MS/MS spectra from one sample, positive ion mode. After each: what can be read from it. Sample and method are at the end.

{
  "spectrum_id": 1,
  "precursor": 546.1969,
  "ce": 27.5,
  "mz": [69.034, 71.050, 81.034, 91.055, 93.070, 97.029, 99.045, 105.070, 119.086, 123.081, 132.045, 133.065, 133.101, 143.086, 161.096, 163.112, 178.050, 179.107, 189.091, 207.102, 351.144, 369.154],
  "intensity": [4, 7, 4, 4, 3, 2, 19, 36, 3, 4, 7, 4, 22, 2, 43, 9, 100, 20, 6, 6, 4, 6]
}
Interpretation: Likely formula C27H31NO11 ([M+H]+, ion C27H32NO11+). Estimated probability 0.83.
Peak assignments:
71.050 C4H7O+
99.045 C5H7O2+
105.070 C8H9+
132.045 C8H6NO+
133.065 C9H9O+
133.101 C10H13+
161.096 C11H13O+
163.112 C11H15O+
178.050 C9H8NO3+
179.107 C11H15O2+
189.091 C12H13O2+
207.102 C12H15O3+
351.144 C18H23O7+
369.154 C18H25O8+

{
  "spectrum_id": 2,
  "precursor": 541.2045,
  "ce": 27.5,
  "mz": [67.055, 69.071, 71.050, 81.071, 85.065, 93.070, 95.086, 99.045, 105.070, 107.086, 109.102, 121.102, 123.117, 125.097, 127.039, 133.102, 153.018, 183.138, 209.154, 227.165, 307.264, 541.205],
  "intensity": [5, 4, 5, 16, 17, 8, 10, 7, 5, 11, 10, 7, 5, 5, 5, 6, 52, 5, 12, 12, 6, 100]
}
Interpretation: Fragments with one fitting formula: 133.102 C10H13+, 127.039 C6H7O3+, 125.097 C8H13O+, 123.117 C9H15+, 121.102 C9H13+, 109.102 C8H13+, 107.086 C8H11+, 105.070 C8H9+, 93.070 C7H9+.

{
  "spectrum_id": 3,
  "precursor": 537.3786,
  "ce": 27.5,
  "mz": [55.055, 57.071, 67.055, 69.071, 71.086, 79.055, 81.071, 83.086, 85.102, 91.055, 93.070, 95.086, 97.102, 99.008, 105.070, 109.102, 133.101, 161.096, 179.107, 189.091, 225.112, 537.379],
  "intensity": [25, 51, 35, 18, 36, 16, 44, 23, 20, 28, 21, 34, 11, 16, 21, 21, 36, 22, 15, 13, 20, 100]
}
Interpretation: Fragments with one fitting formula: 133.101 C10H13+, 109.102 C8H13+, 105.070 C8H9+, 99.008 C4H3O3+, 97.102 C7H13+, 95.086 C7H11+, 93.070 C7H9+, 91.055 C7H7+. Commonly read as 91.055 (benzyl or tropylium), though other structures fit.

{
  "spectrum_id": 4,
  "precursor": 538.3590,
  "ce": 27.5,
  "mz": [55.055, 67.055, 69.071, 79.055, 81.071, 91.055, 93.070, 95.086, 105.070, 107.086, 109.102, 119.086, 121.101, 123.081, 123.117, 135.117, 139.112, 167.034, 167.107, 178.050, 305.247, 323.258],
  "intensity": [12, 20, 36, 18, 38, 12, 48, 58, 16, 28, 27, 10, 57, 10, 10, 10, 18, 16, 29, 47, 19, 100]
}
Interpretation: Best ion formula, uncertain: C26H52NO10+. Estimated probability 0.87.
Peak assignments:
55.055 C4H7+
67.055 C5H7+
69.071 C5H9+
79.055 C6H7+
81.071 C6H9+
91.055 C7H7+
93.070 C7H9+
95.086 C7H11+
105.070 C8H9+
107.086 C8H11+
109.102 C8H13+
119.086 C9H11+
121.101 C9H13+
123.081 C8H11O+
123.117 C9H15+
135.117 C10H15+
139.112 C9H15O+
167.034 C8H7O4+
167.107 C10H15O2+
178.050 C9H8NO3+

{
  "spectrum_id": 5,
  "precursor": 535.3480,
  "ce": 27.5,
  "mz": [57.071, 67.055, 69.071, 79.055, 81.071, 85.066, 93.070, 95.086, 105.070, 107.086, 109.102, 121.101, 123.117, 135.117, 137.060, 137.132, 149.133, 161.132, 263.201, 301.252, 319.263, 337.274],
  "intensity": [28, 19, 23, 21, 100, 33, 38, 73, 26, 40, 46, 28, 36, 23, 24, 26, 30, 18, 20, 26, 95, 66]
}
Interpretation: Fragments with one fitting formula: 161.132 C12H17+, 149.133 C11H17+, 137.132 C10H17+, 137.060 C8H9O2+, 135.117 C10H15+, 123.117 C9H15+, 121.101 C9H13+, 109.102 C8H13+, 107.086 C8H11+, 105.070 C8H9+, 95.086 C7H11+, 93.070 C7H9+.

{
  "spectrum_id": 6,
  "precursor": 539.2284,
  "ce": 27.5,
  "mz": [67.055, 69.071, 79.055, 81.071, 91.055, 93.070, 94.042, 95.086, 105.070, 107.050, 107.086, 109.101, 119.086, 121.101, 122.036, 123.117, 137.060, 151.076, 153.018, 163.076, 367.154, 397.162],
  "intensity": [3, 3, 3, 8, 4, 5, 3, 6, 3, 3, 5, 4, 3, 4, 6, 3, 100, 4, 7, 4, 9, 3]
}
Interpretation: Likely formula C30H34O9 ([M+H]+, ion C30H35O9+). Estimated probability 0.84.
Peak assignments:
81.071 C6H9+
91.055 C7H7+
93.070 C7H9+
95.086 C7H11+
107.086 C8H11+
137.060 C8H9O2+
151.076 C9H11O2+
153.018 C7H5O4+
367.154 C22H23O5+

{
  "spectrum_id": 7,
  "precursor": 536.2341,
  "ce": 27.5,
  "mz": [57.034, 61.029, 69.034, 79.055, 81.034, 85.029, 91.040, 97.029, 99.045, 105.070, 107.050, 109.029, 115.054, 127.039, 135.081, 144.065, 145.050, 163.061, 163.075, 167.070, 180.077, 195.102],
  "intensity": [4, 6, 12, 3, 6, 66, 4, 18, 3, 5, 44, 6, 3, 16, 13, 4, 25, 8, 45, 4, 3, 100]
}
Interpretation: Tentatively C=CCc1cc(OC)c(OC2OC(COC3OC(CO)C(O)C(O)C3O)C(O)C(O)C2O)c(OC)c1 or a related isomer (C23H34O13, [M+NH4]+). Estimated probability 0.52.
Peak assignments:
61.029 C2H5O2+
69.034 C4H5O+
81.034 C5H5O+
85.029 C4H5O2+
97.029 C5H5O2+
105.070 C8H9+
107.050 C7H7O+
109.029 C6H5O2+
127.039 C6H7O3+
135.081 C9H11O+
145.050 C6H9O4+
163.061 C6H11O5+
163.075 C10H11O2+
195.102 C11H15O3+
Structure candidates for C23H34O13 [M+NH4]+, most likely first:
C=CCc1cc(OC)c(OC2OC(COC3OC(CO)C(O)C(O)C3O)C(O)C(O)C2O)c(OC)c1, p=0.23
something else, p=0.77

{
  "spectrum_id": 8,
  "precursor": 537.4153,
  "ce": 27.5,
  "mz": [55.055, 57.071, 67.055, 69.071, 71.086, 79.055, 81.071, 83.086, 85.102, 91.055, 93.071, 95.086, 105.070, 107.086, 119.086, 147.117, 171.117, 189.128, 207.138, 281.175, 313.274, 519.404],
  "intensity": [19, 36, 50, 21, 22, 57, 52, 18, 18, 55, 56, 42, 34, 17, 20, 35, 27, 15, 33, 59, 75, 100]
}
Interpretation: Best ion formula, uncertain: C32H57O6+.
Peak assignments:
55.055 C4H7+
57.071 C4H9+
67.055 C5H7+
69.071 C5H9+
71.086 C5H11+
79.055 C6H7+
81.071 C6H9+
83.086 C6H11+
85.102 C6H13+
91.055 C7H7+
93.071 C7H9+
95.086 C7H11+
105.070 C8H9+
107.086 C8H11+
119.086 C9H11+
147.117 C11H15+
171.117 C13H15+
189.128 C13H17O+
207.138 C13H19O2+
281.175 C16H25O4+
313.274 C19H37O3+
519.404 C32H55O5+

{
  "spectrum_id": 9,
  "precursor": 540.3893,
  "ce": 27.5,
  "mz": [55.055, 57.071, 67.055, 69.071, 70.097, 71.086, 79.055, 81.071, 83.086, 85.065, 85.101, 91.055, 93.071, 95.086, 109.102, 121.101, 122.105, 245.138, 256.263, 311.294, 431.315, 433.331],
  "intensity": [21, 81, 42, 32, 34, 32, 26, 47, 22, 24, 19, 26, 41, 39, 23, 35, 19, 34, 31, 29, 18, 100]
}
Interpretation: Fragments with one fitting formula: 121.101 C9H13+, 109.102 C8H13+, 95.086 C7H11+, 85.101 C6H13+, 83.086 C6H11+.

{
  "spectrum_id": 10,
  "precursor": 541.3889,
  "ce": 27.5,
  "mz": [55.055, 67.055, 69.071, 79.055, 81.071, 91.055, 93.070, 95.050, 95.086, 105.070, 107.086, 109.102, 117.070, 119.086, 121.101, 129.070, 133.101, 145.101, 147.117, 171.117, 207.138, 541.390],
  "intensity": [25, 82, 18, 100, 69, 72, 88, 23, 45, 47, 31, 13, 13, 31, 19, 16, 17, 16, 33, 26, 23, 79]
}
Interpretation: Best ion formula, uncertain: C34H53O5+.
Peak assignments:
55.055 C4H7+
67.055 C5H7+
69.071 C5H9+
79.055 C6H7+
81.071 C6H9+
91.055 C7H7+
93.070 C7H9+
95.050 C6H7O+
95.086 C7H11+
105.070 C8H9+
107.086 C8H11+
109.102 C8H13+
117.070 C9H9+
119.086 C9H11+
121.101 C9H13+
129.070 C10H9+
133.101 C10H13+
145.101 C11H13+
147.117 C11H15+
171.117 C13H15+
207.138 C13H19O2+
541.390 precursor

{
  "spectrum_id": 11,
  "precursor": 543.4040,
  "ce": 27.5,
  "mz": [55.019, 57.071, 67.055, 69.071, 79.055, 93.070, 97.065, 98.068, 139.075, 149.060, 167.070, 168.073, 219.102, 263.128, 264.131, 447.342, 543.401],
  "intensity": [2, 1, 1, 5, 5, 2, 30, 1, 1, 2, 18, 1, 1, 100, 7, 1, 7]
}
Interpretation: Tentative formulas, best first: C34H55O5+ (score 0.68, explains 61%). If right, neutral C34H54O5, [M+H]+. Assuming C34H55O5+: main product ions: 263.128 C15H19O4+, 167.070 C9H11O3+, 97.065 C6H9O+, 79.055 C6H7+, 69.071 C5H9+.

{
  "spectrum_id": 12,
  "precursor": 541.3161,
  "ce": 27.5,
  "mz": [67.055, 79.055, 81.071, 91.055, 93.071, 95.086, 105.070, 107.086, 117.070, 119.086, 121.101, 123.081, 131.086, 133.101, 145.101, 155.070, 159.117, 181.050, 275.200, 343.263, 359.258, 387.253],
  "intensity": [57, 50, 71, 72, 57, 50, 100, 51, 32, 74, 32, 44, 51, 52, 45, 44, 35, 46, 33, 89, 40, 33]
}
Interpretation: Tentative formulas, best first: C32H45O7+ (score 0.77, explains 80%). Assuming C32H45O7+: fragment formulas: 387.253 C24H35O4+, 343.263 C23H35O2+, 275.200 C18H27O2+, 181.050 C9H9O4+, 159.117 C12H15+, 155.070 C8H11O3+, 145.101 C11H13+, 133.101 C10H13+, 131.086 C10H11+, 123.081 C8H11O+, 121.101 C9H13+, 119.086 C9H11+, 117.070 C9H9+, 107.086 C8H11+, 105.070 C8H9+, 95.086 C7H11+, 93.071 C7H9+, 91.055 C7H7+, 81.071 C6H9+, 79.055 C6H7+, 67.055 C5H7+.

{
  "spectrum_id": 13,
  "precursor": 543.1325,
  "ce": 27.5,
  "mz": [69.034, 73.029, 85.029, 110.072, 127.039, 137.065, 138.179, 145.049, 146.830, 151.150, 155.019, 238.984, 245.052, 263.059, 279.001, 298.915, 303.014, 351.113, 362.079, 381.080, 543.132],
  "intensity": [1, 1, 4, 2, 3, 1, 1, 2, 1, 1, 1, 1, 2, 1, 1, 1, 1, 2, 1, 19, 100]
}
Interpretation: Mass differences fit C6H10O5 to 381.080. Fragments with one fitting formula: 145.049 C6H9O4+, 127.039 C6H7O3+, 110.072 C5H8N3+.

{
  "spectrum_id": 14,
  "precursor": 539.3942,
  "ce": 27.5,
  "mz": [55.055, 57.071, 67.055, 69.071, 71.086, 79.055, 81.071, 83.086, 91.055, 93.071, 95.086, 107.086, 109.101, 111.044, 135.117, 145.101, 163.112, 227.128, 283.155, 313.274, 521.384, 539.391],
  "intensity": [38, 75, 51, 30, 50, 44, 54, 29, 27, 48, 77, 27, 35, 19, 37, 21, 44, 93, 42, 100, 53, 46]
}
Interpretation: Best ion formula, uncertain: C31H55O7+.
Peak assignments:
55.055 C4H7+
57.071 C4H9+
67.055 C5H7+
69.071 C5H9+
71.086 C5H11+
79.055 C6H7+
81.071 C6H9+
83.086 C6H11+
91.055 C7H7+
93.071 C7H9+
95.086 C7H11+
107.086 C8H11+
109.101 C8H13+
111.044 C6H7O2+
135.117 C10H15+
145.101 C11H13+
163.112 C11H15O+
227.128 C12H19O4+
283.155 C15H23O5+
313.274 C19H37O3+
521.384 C31H53O6+
539.391 precursor

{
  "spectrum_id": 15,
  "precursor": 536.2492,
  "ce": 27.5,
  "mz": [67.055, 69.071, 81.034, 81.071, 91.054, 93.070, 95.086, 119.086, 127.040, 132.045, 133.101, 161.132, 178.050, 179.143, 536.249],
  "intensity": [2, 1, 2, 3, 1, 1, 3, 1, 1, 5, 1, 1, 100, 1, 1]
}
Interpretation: Tentative formulas, best first: C27H38NO10+ (score 0.85, explains 80%).

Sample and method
Source given for the study: Syzygium hancei
MS platform: Q Exactive
Dataset: Reference metabolome of Syzygium hancei, several tissues, redundant spectra removed
